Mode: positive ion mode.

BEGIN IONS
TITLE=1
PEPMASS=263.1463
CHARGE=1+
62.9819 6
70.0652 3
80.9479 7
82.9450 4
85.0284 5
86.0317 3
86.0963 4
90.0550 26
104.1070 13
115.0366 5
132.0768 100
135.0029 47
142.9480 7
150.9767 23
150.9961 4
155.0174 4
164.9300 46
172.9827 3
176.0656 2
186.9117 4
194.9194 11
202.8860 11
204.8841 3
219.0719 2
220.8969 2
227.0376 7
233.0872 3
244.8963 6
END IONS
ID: Ion formula C8H19N6O4+; adduct and structure open. This scan alone may not settle the call. Retention 0.3 min.

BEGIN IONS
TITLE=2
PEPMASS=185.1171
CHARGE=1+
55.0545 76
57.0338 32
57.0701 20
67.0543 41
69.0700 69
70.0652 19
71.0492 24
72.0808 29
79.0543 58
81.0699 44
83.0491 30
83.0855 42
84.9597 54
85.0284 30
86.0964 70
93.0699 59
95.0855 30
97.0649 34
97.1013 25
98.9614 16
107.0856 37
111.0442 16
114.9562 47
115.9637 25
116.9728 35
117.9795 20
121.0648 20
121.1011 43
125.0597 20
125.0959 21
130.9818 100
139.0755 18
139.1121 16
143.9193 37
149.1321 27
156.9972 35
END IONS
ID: Mass differences fit CH2O2 to 139.1121, C2H6O to 139.0755, C2H4O2 to 125.0959. Fragments with one fitting formula: 93.0699 C7H9+, 69.0700 C5H9+, 55.0545 C4H7+. No confident formula. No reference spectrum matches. Retention 0.7 min.

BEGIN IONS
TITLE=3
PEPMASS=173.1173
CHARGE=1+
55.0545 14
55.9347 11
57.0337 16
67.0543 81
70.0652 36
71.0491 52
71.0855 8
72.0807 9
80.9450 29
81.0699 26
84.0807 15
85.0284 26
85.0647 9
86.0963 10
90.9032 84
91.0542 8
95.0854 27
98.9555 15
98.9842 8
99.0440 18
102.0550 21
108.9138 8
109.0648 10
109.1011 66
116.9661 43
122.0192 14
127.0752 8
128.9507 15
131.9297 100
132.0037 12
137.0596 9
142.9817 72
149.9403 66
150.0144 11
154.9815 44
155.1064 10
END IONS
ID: Mass differences fit CH2O2 + H2O to 109.1011. Fragments with one fitting formula: 109.1011 C8H13+, 71.0491 C4H7O+, 67.0543 C5H7+. No confident formula. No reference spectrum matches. Retention 0.8 min.

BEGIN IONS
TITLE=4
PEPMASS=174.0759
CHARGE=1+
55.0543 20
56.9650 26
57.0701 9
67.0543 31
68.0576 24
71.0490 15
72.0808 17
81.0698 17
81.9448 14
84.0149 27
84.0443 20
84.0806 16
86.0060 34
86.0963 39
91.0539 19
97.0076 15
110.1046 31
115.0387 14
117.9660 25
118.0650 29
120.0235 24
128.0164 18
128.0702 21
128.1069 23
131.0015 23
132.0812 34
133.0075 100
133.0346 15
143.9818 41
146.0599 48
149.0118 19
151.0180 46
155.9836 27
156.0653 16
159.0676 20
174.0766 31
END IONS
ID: Mass differences fit H2O to 156.0653, CH2O2 to 128.0702. Ion C7H12NO4+, likely [M+H]+ of C7H11NO4; structure open. Much of the strong signal is not assigned to this ion. Retention 1.0 min.

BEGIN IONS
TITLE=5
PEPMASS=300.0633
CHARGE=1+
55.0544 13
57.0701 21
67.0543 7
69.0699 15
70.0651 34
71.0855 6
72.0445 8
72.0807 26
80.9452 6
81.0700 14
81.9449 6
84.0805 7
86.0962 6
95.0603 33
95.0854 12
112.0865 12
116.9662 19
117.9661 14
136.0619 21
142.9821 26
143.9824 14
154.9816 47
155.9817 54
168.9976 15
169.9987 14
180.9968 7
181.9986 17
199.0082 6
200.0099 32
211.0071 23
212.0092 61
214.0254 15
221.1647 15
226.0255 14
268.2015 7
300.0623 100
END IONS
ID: Fragments with one fitting formula: 95.0603 C5H7N2+, 72.0807 C4H10N+, 70.0651 C4H8N+. No confident formula. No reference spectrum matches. Retention 1.2 min.

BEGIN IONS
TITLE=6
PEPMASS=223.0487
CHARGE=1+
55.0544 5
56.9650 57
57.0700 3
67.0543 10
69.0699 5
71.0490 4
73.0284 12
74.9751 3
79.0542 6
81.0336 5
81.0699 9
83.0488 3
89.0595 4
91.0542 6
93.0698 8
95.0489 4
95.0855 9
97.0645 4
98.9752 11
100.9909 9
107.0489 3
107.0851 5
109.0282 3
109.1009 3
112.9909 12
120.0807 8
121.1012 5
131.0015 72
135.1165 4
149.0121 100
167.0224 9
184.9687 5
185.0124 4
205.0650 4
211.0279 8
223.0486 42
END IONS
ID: Fragments with one fitting formula: 91.0542 C7H7+, 73.0284 C3H5O2+, 67.0543 C5H7+. No confident formula. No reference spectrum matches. Retention 1.6 min.

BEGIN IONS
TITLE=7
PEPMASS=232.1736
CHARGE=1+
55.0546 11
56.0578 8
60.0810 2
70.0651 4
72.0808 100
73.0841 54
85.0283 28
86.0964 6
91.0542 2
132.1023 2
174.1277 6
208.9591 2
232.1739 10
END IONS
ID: Ion C11H23N2O3+, likely [M+H]+ of C11H22N2O3; structure open. Class: Carboxylic acids and derivatives. What was isolated is the M+1 isotope of that ion. Retention 1.6 min.

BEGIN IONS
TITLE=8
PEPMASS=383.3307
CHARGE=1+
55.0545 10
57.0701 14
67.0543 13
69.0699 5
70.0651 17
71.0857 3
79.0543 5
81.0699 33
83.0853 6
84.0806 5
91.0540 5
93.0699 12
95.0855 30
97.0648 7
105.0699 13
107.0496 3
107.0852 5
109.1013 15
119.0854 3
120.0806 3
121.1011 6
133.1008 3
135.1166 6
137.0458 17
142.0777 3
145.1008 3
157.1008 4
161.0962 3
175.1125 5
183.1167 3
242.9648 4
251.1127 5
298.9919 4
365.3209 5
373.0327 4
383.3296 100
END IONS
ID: Mass differences fit H2O to 365.3209. Fragments with one fitting formula: 137.0458 C5H5N4O+, 95.0855 C7H11+, 81.0699 C6H9+. No confident formula. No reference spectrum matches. Retention 1.7 min.

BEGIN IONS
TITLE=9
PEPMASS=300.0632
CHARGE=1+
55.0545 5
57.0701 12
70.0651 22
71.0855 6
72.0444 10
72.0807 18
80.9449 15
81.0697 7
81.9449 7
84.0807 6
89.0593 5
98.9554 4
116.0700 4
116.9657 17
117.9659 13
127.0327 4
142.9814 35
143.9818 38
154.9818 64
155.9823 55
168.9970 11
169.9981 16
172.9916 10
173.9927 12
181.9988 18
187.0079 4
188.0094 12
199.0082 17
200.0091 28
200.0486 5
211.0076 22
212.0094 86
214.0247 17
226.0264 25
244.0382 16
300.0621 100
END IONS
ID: Fragments with one fitting formula: 72.0807 C4H10N+, 70.0651 C4H8N+, 57.0701 C4H9+. No confident formula. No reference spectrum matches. Retention 1.8 min.

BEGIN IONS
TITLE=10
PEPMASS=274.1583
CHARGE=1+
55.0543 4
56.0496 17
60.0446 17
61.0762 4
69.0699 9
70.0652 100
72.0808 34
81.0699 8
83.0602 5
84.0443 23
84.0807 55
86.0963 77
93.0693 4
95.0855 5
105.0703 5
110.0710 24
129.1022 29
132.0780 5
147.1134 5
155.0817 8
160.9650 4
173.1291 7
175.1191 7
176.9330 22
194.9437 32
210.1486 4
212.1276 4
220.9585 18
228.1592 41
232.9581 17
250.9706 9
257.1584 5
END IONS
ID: Fragments with one fitting formula: 86.0963 C5H12N+, 84.0807 C5H10N+, 70.0652 C4H8N+. Tentative formulas, best first: C20H20N+ (score 0.32, explains 43%); C12H24N3O2S+ (score 0.13, explains 66%). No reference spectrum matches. Retention 2.0 min.

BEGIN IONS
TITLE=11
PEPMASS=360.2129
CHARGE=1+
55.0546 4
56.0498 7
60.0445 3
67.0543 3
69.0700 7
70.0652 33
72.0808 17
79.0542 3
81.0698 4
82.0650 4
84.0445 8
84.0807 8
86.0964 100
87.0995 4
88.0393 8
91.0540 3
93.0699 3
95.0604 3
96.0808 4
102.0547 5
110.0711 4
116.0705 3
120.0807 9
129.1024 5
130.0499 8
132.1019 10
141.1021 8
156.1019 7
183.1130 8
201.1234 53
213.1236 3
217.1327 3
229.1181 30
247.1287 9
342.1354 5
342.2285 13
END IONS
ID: [M+H]+ of C16H29N3O6; a weak lead is Leu-Asp-Ile, CCC(C)C(NC(=O)C(CC(=O)O)NC(=O)C(N)CC(C)C)C(=O)O or something close to it. Retention 2.3 min.
Chance of each structure for C16H29N3O6 [M+H]+: 13% Ile-Asp-Ile, CCC(C)C(N)C(=O)NC(CC(=O)O)C(=O)NC(C(=O)O)C(C)CC; 8% Leu-Asp-Ile, CCC(C)C(NC(=O)C(CC(=O)O)NC(=O)C(N)CC(C)C)C(=O)O; 6% Ile-Asp-Leu, CCC(C)C(N)C(=O)NC(CC(=O)O)C(=O)NC(CC(C)C)C(=O)O; 6% Leu-Asp-Leu, CC(C)CC(N)C(=O)NC(CC(=O)O)C(=O)NC(CC(C)C)C(=O)O; 67% something else

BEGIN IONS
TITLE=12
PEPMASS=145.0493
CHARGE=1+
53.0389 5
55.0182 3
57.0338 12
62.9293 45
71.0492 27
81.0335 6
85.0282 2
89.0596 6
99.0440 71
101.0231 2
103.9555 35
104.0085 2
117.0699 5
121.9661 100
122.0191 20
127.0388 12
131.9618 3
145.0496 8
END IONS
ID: Mass differences fit H2O to 127.0388, CH2O2 to 99.0440, C2H2O3 to 71.0492. Ion formula C6H9O4+; adduct and structure open. Much of the strong signal is not assigned to this ion. Retention 2.4 min.

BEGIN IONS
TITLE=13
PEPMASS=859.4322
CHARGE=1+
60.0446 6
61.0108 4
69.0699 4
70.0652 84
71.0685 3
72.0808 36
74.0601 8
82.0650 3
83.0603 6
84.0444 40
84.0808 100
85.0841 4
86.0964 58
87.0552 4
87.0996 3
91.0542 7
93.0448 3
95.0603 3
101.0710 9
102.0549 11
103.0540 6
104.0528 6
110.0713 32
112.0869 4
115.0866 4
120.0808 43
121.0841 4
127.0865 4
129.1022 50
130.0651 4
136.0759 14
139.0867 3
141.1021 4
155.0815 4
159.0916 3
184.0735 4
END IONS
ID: Fragments with one fitting formula: 86.0964 C5H12N+, 84.0808 C5H10N+, 70.0652 C4H8N+. No confident formula. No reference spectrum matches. Retention 2.4 min.

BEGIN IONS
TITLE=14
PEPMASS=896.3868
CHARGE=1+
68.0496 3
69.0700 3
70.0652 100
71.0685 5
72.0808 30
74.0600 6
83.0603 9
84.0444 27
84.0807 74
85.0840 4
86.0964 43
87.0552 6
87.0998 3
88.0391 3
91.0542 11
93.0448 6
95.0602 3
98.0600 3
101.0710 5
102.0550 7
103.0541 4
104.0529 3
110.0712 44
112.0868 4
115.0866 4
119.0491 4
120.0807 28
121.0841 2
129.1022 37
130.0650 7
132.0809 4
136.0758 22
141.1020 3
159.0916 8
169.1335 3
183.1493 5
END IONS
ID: Fragments with one fitting formula: 110.0712 C5H8N3+, 84.0807 C5H10N+, 70.0652 C4H8N+. No confident formula. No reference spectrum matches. Retention 2.4 min.

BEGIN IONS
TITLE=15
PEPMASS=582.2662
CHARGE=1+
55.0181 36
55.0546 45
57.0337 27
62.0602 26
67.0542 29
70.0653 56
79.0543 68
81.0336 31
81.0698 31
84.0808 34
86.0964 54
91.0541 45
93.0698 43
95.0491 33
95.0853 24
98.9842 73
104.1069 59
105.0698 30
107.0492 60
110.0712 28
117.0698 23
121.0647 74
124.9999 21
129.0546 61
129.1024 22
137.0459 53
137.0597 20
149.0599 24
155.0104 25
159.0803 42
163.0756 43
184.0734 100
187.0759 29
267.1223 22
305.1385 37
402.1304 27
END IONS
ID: Fragments with one fitting formula: 129.0546 C6H9O3+, 121.0647 C8H9O+, 79.0543 C6H7+. Tentative formulas, best first: C30H41NNaO9+ (score 0.16, explains 95%). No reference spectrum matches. Retention 2.5 min.

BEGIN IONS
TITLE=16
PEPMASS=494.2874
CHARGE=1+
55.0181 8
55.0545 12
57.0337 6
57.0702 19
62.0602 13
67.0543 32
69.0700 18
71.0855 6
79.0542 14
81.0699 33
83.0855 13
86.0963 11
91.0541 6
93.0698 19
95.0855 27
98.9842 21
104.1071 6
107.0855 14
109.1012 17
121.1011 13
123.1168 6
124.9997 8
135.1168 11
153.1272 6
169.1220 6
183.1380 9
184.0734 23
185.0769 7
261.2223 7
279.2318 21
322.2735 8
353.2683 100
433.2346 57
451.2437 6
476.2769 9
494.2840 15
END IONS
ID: Mass differences fit C2H8NO4P to 353.2683. Best ion formula, uncertain: C23H45NO8P+. Class: Glycerophospholipids. Retention 2.8 min.

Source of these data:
Organism or sample type: Mus musculus
Instrument: Q Exactive
Preparation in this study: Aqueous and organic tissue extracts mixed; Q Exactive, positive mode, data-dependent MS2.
Method: Q Exactive, positive mode, ddMS2
Extract: aqueous and organic extracts mixed
Material: oesophagus tissue
Project: Mice GIMap Oesophagus Positive
